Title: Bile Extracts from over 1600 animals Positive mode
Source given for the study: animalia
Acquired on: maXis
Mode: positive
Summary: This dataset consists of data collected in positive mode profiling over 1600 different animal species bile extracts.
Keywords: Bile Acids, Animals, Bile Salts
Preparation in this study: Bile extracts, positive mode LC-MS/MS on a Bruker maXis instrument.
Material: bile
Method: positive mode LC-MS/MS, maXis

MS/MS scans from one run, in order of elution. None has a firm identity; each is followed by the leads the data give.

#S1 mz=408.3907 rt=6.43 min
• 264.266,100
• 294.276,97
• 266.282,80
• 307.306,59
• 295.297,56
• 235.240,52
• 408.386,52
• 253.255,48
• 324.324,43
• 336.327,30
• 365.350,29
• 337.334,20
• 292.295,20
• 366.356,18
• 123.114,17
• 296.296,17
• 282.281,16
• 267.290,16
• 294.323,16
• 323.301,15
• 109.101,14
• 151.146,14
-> No formula scored well. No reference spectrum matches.

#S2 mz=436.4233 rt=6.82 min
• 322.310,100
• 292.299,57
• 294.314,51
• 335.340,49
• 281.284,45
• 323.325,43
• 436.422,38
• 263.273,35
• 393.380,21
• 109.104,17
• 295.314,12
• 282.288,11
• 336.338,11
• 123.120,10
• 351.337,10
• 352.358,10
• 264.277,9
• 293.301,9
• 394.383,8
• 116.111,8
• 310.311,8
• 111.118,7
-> Tentative formulas, best first: C27H54N3O+ (score 0.27, explains 69%). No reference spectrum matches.

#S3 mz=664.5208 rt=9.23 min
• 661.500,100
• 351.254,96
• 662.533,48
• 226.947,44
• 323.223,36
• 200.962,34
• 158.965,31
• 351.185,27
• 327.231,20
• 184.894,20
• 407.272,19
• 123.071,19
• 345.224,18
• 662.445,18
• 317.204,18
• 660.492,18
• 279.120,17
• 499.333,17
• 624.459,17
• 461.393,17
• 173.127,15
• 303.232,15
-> Tentative composition C38H72NaO7+. What was isolated is the M+1 isotope of that ion.

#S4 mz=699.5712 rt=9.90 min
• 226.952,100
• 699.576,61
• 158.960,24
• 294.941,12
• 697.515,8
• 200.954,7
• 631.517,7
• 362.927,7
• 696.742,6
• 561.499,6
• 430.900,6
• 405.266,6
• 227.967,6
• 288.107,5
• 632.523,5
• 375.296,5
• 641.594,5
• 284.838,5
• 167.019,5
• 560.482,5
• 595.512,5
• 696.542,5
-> Tentative composition C44H76NO5+. What was isolated is the M+1 isotope of that ion.

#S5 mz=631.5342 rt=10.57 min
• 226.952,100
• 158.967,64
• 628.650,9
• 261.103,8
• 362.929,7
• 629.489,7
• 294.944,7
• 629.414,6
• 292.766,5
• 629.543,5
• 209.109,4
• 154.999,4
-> Likely inorganic or metal-containing ion.
